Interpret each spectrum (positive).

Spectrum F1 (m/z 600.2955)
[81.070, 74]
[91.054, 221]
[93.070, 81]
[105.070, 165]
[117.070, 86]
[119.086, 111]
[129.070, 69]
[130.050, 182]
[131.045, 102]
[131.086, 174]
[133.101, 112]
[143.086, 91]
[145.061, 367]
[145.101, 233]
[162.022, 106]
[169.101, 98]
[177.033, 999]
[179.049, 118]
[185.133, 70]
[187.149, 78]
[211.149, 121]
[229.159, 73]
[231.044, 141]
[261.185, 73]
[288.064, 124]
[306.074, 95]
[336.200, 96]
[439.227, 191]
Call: By mass alone: 169.101 C13H13+, 145.101 C11H13+, 145.061 C5H9N2O3+, 143.086 C11H11+, 133.101 C10H13+, 131.086 C10H11+, 130.050 C5H8NO3+, 129.070 C10H9+, 119.086 C9H11+, 117.070 C9H9+, 105.070 C8H9+, 93.070 C7H9+, 91.054 C7H7+, 81.070 C6H9+. Formula candidates: C28H46N3O9S+ 0.22. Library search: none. Retention time: 7.9 min.

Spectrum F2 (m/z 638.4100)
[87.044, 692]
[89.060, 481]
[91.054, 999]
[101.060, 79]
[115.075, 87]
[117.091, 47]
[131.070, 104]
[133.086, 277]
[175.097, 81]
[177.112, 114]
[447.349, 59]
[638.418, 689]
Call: By mass alone: 133.086 C6H13O3+, 131.070 C6H11O3+, 115.075 C6H11O2+, 101.060 C5H9O2+, 91.054 C7H7+, 89.060 C4H9O2+, 87.044 C4H7O2+. Formula candidates: C31H60NO12+ 0.32. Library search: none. Retention time: 7.9 min.

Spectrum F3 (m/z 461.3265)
[81.070, 75] C6H9+
[93.070, 46] C7H9+
[95.086, 145] C7H11+
[107.086, 70] C8H11+
[109.102, 60] C8H13+
[111.080, 173] C7H11O+
[119.086, 31]
[121.102, 65] C9H13+
[133.102, 33]
[137.096, 219] C9H13O+
[145.102, 56] C11H13+
[147.118, 90] C11H15+
[155.107, 141] C9H15O2+
[157.102, 67] C12H13+
[159.117, 58] C12H15+
[173.117, 214] C9H17O3+
[175.113, 31]
[251.180, 271] C19H23+
[269.190, 923] C19H25O+
[287.200, 999] C19H27O2+
[323.239, 52]
[447.349, 82]
Call: C28H45O5+; most likely C28H44O5 as [M+H]+. No structure assigned. Retention time: 7.9 min.

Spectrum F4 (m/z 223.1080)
[85.029, 174] C4H5O2+
[93.070, 185] C7H9+
[97.029, 367] C5H5O2+
[99.044, 203] C5H7O2+
[107.086, 375] C8H11+
[109.029, 494] C6H5O2+
[109.101, 155] C8H13+
[117.070, 185] C9H9+
[121.101, 271] C9H13+
[135.081, 173] C9H11O+
[145.065, 421] C10H9O+
[145.101, 183]
[149.024, 453] C8H5O3+
[149.060, 149] C9H9O2+
[149.096, 255] C10H13O+
[163.075, 581] C10H11O2+
[163.087, 555] C9H11N2O+
[163.112, 389]
[163.148, 141]
[173.060, 335]
[177.091, 159]
[188.095, 137] C11H12N2O+•
[191.070, 999]
[191.106, 189]
[205.098, 590] C11H13N2O2+
[205.123, 150]
[205.159, 341]
[223.109, 288] C11H15N2O3+ precursor
Call: C11H15N2O3+; most likely C11H14N2O3 as [M+H]+. No structure assigned. Retention time: 7.9 min.

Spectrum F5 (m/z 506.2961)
[87.044, 999] C4H7O2+
[89.060, 155] C4H9O2+
[91.054, 832] C7H7+
[117.055, 779] C5H9O3+
[131.071, 273] C6H11O3+
[133.086, 93] C6H13O3+
[161.082, 102] C7H13O4+
[175.097, 169] C8H15O4+
[219.124, 43] C10H19O5+
[334.238, 68]
[447.348, 50]
[506.293, 94] C24H44NO10+ precursor
Call: Tentatively COC(=O)COCCOCCOCCOCCOCCOCCOCCOCc1ccccc1 or a related isomer (C24H40O10, [M+NH4]+). Retention time: 7.9 min.
Possible structures for C24H40O10 [M+NH4]+ (probability): COC(=O)COCCOCCOCCOCCOCCOCCOCCOCc1ccccc1 (0.22) | O=C(CCOCCOCCOCCOCCOCCOCCOCCO)OCc1ccccc1 (0.14) | O=C(O)CCOCCOCCOCCOCCOCCOCCOCCOCc1ccccc1 (0.12) | not listed (0.52)

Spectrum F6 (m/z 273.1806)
[84.044, 39]
[93.070, 39]
[95.086, 72] C7H11+
[109.101, 166] C8H13+
[119.086, 52] C9H11+
[121.101, 74] C9H13+
[136.112, 495] C9H14N+
[137.096, 241] C9H13O+
[164.107, 132] C10H14NO+
[169.122, 523] C10H17O2+
[182.118, 511] C10H16NO2+
[196.133, 999] C11H18NO2+
[214.144, 728] C11H20NO3+
[256.154, 54] C13H22NO4+
Call: Ion formula probably C13H25N2O4+. The call may need more than this one scan. Retention time: 7.9 min.

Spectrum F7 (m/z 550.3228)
[87.044, 999] C4H7O2+
[89.060, 174] C4H9O2+
[91.054, 608] C7H7+
[93.070, 51] C7H9+
[95.049, 53] C6H7O+
[97.065, 42] C6H9O+
[105.070, 44] C8H9+
[107.049, 43] C7H7O+
[109.065, 49] C7H9O+
[116.881, 35]
[117.055, 658] C5H9O3+
[123.080, 46] C8H11O+
[131.071, 172] C6H11O3+
[133.086, 77] C6H13O3+
[140.068, 50]
[141.071, 50] C11H9+
[145.100, 45] C11H13+
[147.081, 51] C10H11O+
[149.097, 70] C10H13O+
[161.081, 70] C7H13O4+
[175.097, 63] C8H15O4+
[447.351, 57]
[532.362, 50]
Call: Tentatively COC(=O)COCCOCCOCCOCCOCCOCCOCCOCCOCc1ccccc1 or a related isomer (C26H44O11, [M+NH4]+). Retention time: 8.0 min.
Possible structures for C26H44O11 [M+NH4]+ (probability): COC(=O)COCCOCCOCCOCCOCCOCCOCCOCCOCc1ccccc1 (0.15) | O=C(O)CCOCCOCCOCCOCCOCCOCCOCCOCCOCc1ccccc1 (0.15) | O=C(CCOCCOCCOCCOCCOCCOCCOCCOCCO)OCc1ccccc1 (0.06) | COC(=O)CCOCCOCCOCCOCCOCCOCCOCCOCOCc1ccccc1 (in silico) (0.03) | not listed (0.61)

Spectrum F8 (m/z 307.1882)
[89.060, 91]
[99.044, 145] C5H7O2+
[109.065, 49] C7H9O+
[111.081, 53] C7H11O+
[119.086, 61] C9H11+
[121.101, 46] C9H13+
[125.096, 59] C8H13O+
[145.101, 52] C11H13+
[155.071, 166] C8H11O3+
[169.122, 151] C10H17O2+
[173.096, 58]
[187.112, 79] C13H15O+
[189.127, 348] C13H17O+
[191.107, 145]
[195.102, 61] C11H15O3+
[205.122, 82] C13H17O2+
[207.138, 102] C13H19O2+
[213.128, 50]
[229.123, 59]
[231.138, 222]
[233.118, 56]
[247.133, 50]
[249.149, 237]
[271.170, 48]
[275.128, 45]
[289.143, 65]
[289.180, 111]
[307.189, 999] C16H28NaO4+ precursor
Call: Ion formula probably C16H28NaO4+. The call may need more than this one scan. Retention time: 8.0 min.

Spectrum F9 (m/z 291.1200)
[81.070, 70] C6H9+
[107.086, 61] C8H11+
[109.065, 77] C7H9O+
[109.101, 58] C8H13+
[111.081, 60] C7H11O+
[117.070, 62] C9H9+
[119.086, 74] C9H11+
[123.081, 75] C8H11O+
[131.086, 103] C10H11+
[133.101, 57] C10H13+
[135.081, 90] C9H11O+
[143.086, 76] C11H11+
[145.101, 81] C11H13+
[149.096, 81] C10H13O+
[157.101, 84] C12H13+
[161.096, 75] C11H13O+
[171.117, 93] C13H15+
[185.133, 87]
[189.128, 64] C13H17O+
[199.112, 64] C14H15O+
[207.138, 67] C13H19O2+
[213.128, 61]
[217.123, 61] C14H17O2+
[231.102, 69] C14H15O3+
[231.139, 89]
[273.148, 127]
[273.185, 88]
[291.120, 999] C14H20NaO5+ precursor
Call: C14H20NaO5+; most likely C14H20O5 as [M+Na]+. No structure assigned. Retention time: 8.0 min.

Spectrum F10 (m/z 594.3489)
[87.044, 999] C4H7O2+
[89.060, 226] C4H9O2+
[91.054, 793] C7H7+
[95.049, 33]
[113.060, 53] C6H9O2+
[117.055, 812] C5H9O3+
[117.091, 66] C6H13O2+
[131.070, 197] C6H11O3+
[133.086, 134] C6H13O3+
[161.081, 90] C7H13O4+
[175.097, 137] C8H15O4+
[177.112, 31]
[447.346, 59]
Call: C28H52NO12+; most likely C28H48O12 as [M+NH4]+. No structure assigned. Retention time: 8.0 min.
Possible structures for C28H48O12 [M+NH4]+ (probability): O=C(O)CCOCCOCCOCCOCCOCCOCCOCCOCCOCCOCc1ccccc1 (0.19) | O=C(CCOCCOCCOCCOCCOCCOCCOCCOCCOCCO)OCc1ccccc1 (0.15) | COC(=O)COCCOCCOCCOCCOCCOCCOCCOCCOCCOCc1ccccc1 (0.04) | COC(=O)CCOCCOCCOCCOCCOCCOCCOCCOCC(O)COCc1ccccc1 (in silico) (0.03) | not listed (0.59)

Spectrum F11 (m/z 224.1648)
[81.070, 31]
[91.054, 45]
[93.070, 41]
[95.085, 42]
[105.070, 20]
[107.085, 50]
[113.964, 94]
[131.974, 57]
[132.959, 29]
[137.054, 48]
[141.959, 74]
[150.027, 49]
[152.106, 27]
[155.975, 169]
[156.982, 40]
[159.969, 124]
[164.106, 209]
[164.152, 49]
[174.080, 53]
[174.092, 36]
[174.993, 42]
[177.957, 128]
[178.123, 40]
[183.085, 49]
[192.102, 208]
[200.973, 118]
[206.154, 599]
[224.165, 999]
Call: Ion formula C13H22NO2+; adduct and structure open. A better scan would help confirm this. Retention time: 8.0 min.

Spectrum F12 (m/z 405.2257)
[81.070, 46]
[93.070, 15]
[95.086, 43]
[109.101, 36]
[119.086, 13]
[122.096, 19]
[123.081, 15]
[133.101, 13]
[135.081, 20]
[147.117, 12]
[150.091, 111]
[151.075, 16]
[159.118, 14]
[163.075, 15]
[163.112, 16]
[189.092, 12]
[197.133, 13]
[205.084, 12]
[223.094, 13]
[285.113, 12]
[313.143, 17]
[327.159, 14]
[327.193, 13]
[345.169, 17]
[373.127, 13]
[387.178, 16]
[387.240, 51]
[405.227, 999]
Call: By mass alone: 163.112 C11H15O+, 159.118 C12H15+, 147.117 C11H15+, 135.081 C9H11O+, 133.101 C10H13+, 123.081 C8H11O+, 122.096 C8H12N+, 119.086 C9H11+, 109.101 C8H13+, 95.086 C7H11+, 93.070 C7H9+, 81.070 C6H9+. No formula scored well. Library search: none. Retention time: 8.0 min.

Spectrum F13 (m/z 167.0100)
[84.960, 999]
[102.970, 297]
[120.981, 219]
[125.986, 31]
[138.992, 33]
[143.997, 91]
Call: Likely calcium adduct ion: CaC3H8N2O2Na+. Retention time: 8.1 min.

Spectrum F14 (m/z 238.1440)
[109.065, 45] C7H9O+
[136.112, 45] C9H14N+
[137.096, 48] C9H13O+
[177.128, 33]
[178.122, 999] C11H16NO+
[206.126, 183]
[238.144, 891] C13H20NO3+ precursor
Call: C13H20NO3+; most likely C13H19NO3 as [M+H]+. No structure assigned. Retention time: 8.1 min.

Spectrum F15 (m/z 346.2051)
[93.070, 62] C7H9+
[97.065, 49] C6H9O+
[105.070, 56] C8H9+
[107.086, 126] C8H11+
[109.065, 68] C7H9O+
[110.060, 272] C6H8NO+
[111.044, 58] C6H7O2+
[128.071, 186] C6H10NO2+
[129.055, 112] C6H9O3+
[133.101, 435] C10H13+
[158.064, 310] C7H12NOS+
[159.048, 65] C7H11O2S+
[176.074, 999] C7H14NO2S+
[177.091, 58] C11H13O2+
[194.085, 646] C7H16NO3S+
[205.087, 52]
[237.112, 152]
[261.148, 52]
[265.107, 128]
[279.159, 130]
[297.136, 85]
[298.201, 415] C16H28NO4+
[305.139, 56]
[305.172, 343]
[311.186, 48]
[328.162, 63]
[328.195, 296] C17H30NO3S+
[346.205, 733] C17H32NO4S+ precursor
Call: Ion formula probably C17H32NO4S+. Retention time: 8.1 min.

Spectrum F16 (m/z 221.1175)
[79.055, 280] C6H7+
[81.034, 127] C5H5O+
[85.065, 95] C5H9O+
[91.054, 262] C7H7+
[93.070, 279] C7H9+
[105.070, 386] C8H9+
[107.049, 244] C7H7O+
[117.070, 218] C9H9+
[119.086, 428] C9H11+
[121.065, 123] C8H9O+
[128.062, 224] C10H8+•
[129.070, 922] C10H9+
[133.065, 96] C9H9O+
[133.101, 334] C10H13+
[143.086, 826] C11H11+
[145.065, 144] C10H9O+
[147.081, 724] C10H11O+
[159.117, 309] C12H15+
[161.096, 624] C11H13O+
[161.133, 459]
[163.112, 96] C11H15O+
[171.081, 340] C12H11O+
[175.148, 98]
[179.107, 146] C11H15O2+
[179.143, 365]
[189.091, 276] C12H13O2+
[203.108, 105] C13H15O2+
[203.143, 999]
Call: Ion formula C13H17O3+; adduct and structure open. Retention time: 8.2 min.

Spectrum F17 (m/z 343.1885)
[81.070, 36]
[83.086, 471] C6H11+
[89.060, 100] C4H9O2+
[95.086, 33]
[98.984, 876] H4O4P+
[101.096, 613] C6H13O+
[105.070, 35]
[107.086, 35]
[109.065, 31]
[109.102, 35]
[119.086, 40]
[123.081, 38]
[125.000, 301] C2H6O4P+
[131.086, 37]
[143.011, 865] C2H8O5P+
[145.102, 32]
[163.076, 41] C10H11O2+
[169.027, 31]
[173.133, 40] C13H17+
[187.037, 119] C4H12O6P+
[199.073, 319] C6H16O5P+
[205.123, 31]
[243.099, 999] C8H20O6P+
[251.094, 31]
Call: [M+H]+ of C14H31O7P; best candidate, uncertain: bis(2-butoxyethyl) 2-hydroxyethyl phosphate, CCCCOCCOP(=O)(OCCO)OCCOCCCC. Likely class: Organic phosphoric acids and derivatives. Retention time: 8.2 min.
Possible structures for C14H31O7P [M+H]+ (probability): bis(2-butoxyethyl) 2-hydroxyethyl phosphate, CCCCOCCOP(=O)(OCCO)OCCOCCCC (0.62) | CCCCOCCOCCOP(=O)(O)OCCOCCCC (in silico) (0.05) | not listed (0.33)

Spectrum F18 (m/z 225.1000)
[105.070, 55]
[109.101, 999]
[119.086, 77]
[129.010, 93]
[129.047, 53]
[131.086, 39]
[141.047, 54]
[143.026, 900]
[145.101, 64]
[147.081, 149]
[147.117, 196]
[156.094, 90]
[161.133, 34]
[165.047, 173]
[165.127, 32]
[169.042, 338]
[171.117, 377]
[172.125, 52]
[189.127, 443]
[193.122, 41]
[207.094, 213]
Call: By mass alone: 145.101 C11H13+, 119.086 C9H11+, 109.101 C8H13+, 105.070 C8H9+. No formula scored well. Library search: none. Retention time: 8.3 min.

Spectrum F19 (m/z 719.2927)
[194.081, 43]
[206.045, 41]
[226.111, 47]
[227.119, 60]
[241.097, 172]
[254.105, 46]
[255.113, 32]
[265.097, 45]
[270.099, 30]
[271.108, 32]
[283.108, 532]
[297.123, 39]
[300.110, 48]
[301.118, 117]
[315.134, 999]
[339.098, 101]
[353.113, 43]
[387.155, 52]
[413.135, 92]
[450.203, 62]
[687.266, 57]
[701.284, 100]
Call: Formula candidates: C37H43N4O11+ 0.19. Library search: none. Retention time: 8.3 min.

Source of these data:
Organism: Pseudo-nitzschia delicatissima
Mass spectrometer: Q-Exactive
Material: culture dissolved organic matter
Extract: filtered (DOM)
Study: Pseudonitzschia Metabolomes
Keywords: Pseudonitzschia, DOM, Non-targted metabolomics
